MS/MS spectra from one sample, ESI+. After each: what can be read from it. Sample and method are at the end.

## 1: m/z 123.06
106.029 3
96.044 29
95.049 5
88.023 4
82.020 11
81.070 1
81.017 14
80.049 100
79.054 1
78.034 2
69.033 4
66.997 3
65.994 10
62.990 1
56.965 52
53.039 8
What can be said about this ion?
No confident formula. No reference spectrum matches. Retention time: 862 s.

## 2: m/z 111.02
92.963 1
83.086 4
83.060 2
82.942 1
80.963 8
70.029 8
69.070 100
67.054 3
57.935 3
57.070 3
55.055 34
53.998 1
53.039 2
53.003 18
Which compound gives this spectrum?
No confident formula. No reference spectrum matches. Retention time: 863 s.

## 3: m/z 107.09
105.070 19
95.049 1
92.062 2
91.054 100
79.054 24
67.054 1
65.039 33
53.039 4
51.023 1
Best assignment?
No confident formula. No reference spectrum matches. Retention time: 863 s.

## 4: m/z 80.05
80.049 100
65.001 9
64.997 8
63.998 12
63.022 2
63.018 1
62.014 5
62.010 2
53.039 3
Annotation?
By mass alone: 53.039 C4H5+. No confident formula. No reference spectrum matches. Retention time: 864 s.

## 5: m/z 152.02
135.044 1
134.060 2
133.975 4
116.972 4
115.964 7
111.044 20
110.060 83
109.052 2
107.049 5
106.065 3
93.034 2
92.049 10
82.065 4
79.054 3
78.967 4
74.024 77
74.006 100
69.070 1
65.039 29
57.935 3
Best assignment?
By mass alone: 74.024 C2H4NO2+. No confident formula. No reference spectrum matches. Retention time: 865 s.

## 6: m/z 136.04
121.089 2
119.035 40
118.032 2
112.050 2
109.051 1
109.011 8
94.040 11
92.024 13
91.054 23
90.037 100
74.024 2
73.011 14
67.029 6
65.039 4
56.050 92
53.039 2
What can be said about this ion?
By mass alone: 119.035 C5H3N4+, 67.029 C3H3N2+, 56.050 C3H6N+. No confident formula. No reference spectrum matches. Retention time: 867 s.

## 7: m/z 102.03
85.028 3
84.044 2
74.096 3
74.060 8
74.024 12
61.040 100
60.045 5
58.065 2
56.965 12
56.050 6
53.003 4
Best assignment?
By mass alone: 74.024 C2H4NO2+. No confident formula. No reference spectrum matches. Retention time: 868 s.

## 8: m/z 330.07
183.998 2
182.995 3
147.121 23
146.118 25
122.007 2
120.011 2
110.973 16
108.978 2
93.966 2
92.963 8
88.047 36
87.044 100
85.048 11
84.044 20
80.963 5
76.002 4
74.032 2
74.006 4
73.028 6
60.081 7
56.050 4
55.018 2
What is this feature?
By mass alone: 87.044 C4H7O2+, 84.044 C4H6NO+, 73.028 C3H5O2+, 60.081 C3H10N+. Often a marker: 84.044 (glutamate or glutamine fragment); isomers are possible. No confident formula. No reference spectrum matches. Retention time: 868 s.

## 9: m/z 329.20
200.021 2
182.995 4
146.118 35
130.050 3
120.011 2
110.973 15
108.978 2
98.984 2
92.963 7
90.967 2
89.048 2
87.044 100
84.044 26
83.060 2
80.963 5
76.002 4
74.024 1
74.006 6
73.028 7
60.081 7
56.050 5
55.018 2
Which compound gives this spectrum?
By mass alone: 146.118 C7H16NO2+, 87.044 C4H7O2+, 84.044 C4H6NO+, 73.028 C3H5O2+, 60.081 C3H10N+. Often a marker: 84.044 (glutamate or glutamine fragment); isomers are possible. No confident formula. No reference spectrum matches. Retention time: 869 s.

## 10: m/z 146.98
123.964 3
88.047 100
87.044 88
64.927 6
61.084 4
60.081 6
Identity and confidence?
No confident formula. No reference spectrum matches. Retention time: 871 s.

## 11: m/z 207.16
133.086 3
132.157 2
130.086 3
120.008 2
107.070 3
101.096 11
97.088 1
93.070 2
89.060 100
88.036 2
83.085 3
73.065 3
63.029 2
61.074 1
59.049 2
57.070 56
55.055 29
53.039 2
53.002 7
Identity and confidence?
By mass alone: 101.096 C6H13O+, 89.060 C4H9O2+, 57.070 C4H9+. Often a marker: 89.060 (polyethylene glycol unit); isomers are possible. No confident formula. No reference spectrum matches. Retention time: 871 s.

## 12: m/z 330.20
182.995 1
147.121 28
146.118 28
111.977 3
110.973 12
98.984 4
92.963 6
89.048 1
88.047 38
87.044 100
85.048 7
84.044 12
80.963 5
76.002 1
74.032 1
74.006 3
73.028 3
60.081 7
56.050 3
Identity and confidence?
By mass alone: 146.118 C7H16NO2+, 87.044 C4H7O2+, 84.044 C4H6NO+, 60.081 C3H10N+. No confident formula. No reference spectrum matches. Retention time: 872 s.

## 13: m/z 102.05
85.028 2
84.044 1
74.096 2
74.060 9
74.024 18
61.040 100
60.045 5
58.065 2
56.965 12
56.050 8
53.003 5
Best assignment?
No confident formula. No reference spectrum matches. Retention time: 872 s.

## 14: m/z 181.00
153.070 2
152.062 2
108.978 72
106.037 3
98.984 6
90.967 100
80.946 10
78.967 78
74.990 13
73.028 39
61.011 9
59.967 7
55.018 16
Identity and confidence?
Likely inorganic or metal-containing ion. Estimated probability 0.80. Retention time: 873 s.

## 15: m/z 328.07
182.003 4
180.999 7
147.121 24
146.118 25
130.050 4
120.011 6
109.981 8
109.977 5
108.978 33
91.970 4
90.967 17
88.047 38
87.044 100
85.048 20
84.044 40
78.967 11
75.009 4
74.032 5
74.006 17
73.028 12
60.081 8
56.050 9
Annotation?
By mass alone: 146.118 C7H16NO2+, 87.044 C4H7O2+, 84.044 C4H6NO+, 73.028 C3H5O2+, 60.081 C3H10N+, 56.050 C3H6N+. Often a marker: 84.044 (glutamate or glutamine fragment); isomers are possible. No confident formula. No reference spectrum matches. Retention time: 873 s.

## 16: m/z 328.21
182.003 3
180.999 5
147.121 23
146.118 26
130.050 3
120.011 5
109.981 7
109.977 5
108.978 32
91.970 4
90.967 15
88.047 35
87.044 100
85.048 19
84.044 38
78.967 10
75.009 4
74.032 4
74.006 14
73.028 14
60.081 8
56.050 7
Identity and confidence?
By mass alone: 146.118 C7H16NO2+, 87.044 C4H7O2+, 84.044 C4H6NO+, 73.028 C3H5O2+, 60.081 C3H10N+, 56.050 C3H6N+. Often a marker: 84.044 (glutamate or glutamine fragment); isomers are possible. No confident formula. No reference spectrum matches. Retention time: 874 s.

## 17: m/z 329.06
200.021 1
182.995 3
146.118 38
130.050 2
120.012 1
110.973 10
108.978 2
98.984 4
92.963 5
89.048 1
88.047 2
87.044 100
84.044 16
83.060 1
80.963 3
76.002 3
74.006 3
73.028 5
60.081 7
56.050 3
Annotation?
By mass alone: 87.044 C4H7O2+, 84.044 C4H6NO+, 73.028 C3H5O2+, 60.081 C3H10N+. Often a marker: 84.044 (glutamate or glutamine fragment); isomers are possible. No confident formula. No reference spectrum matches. Retention time: 876 s.

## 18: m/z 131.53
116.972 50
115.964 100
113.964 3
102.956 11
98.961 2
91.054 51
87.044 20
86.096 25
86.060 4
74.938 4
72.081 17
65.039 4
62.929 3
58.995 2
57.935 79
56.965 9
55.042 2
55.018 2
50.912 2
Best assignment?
No confident formula. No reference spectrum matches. Retention time: 878 s.

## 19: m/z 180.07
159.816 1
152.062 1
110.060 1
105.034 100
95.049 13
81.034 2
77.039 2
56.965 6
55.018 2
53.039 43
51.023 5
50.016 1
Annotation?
No confident formula. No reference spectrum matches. Retention time: 878 s.

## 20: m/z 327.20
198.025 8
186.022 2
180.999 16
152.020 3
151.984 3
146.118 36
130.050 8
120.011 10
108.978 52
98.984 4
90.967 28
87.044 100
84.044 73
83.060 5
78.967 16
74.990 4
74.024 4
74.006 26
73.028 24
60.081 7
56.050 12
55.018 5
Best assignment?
By mass alone: 146.118 C7H16NO2+, 130.050 C5H8NO3+, 87.044 C4H7O2+, 84.044 C4H6NO+, 83.060 C4H7N2+, 73.028 C3H5O2+, 60.081 C3H10N+, 56.050 C3H6N+, 55.018 C3H3O+. Often a marker: 84.044 (glutamate or glutamine fragment); isomers are possible. No confident formula. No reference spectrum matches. Retention time: 879 s.

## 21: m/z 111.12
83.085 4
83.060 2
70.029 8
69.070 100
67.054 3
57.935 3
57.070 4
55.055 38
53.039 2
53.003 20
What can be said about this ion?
No confident formula. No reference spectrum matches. Retention time: 879 s.

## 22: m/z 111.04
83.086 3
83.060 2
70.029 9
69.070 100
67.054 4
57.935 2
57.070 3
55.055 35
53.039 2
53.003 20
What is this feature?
No confident formula. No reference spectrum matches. Retention time: 880 s.

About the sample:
Acquired on: Q Exactive
Run details: run type: standard; method: MS/MS fragmentation, positive mode; material: metabolite standard mixture 3 (sugars, organic acids, phosphates, nucleotides)
Data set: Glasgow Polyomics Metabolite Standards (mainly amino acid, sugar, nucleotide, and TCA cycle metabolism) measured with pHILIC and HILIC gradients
Tags: Metabolite Standards, Reference Compounds, Amino acids, Sugars, TCA cycle intermediates, pHILIC
